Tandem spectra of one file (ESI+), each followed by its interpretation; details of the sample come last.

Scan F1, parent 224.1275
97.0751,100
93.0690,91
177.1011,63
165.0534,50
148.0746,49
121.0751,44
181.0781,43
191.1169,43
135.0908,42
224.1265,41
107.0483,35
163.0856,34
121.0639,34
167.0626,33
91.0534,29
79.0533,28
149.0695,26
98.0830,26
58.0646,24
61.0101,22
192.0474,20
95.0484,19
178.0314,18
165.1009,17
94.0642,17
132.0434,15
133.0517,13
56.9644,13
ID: Tentative composition C12H18NO3+. Much of the strong signal is not assigned to this ion. RT = 5.6 min

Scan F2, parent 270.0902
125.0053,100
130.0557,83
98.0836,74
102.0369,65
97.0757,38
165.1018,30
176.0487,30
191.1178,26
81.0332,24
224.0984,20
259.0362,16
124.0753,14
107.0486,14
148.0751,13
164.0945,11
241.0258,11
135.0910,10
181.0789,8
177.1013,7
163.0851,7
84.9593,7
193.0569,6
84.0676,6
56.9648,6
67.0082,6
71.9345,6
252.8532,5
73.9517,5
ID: C11H16N3O3S+; most likely C11H15N3O3S as [M+H]+. No structure assigned. RT = 5.7 min.
Peak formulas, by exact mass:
  81.0332 C5H5O+
  97.0757 C5H9N2+
  102.0369 C4H8NS+
  107.0486 C7H7O+
  124.0753 C7H10NO+
  125.0053 C6H5OS+
  135.0910 C8H11N2+
  148.0751 C9H10NO+
  163.0851 C9H11N2O+
  165.1018 C9H13N2O+
  177.1013 C10H13N2O+
  181.0789 C9H13N2S+

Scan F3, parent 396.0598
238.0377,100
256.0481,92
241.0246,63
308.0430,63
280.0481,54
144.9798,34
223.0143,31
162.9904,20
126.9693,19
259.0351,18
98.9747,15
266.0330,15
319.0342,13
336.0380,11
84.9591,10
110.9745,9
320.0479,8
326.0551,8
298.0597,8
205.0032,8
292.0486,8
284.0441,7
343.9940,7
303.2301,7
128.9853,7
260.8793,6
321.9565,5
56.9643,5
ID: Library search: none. No confident formula. Neutral losses: C2H4O2 to 336.0380. RT = 5.7 min

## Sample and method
Species: Homo sapiens
Mass spectrometer: Orbitrap Fusion Lumos
Run details: extract: cold ethanol protein precipitation; group: suite 2 material C; material: plasma (NIST RM 8231 suite); method: C18 HSS T3, positive mode
Dataset: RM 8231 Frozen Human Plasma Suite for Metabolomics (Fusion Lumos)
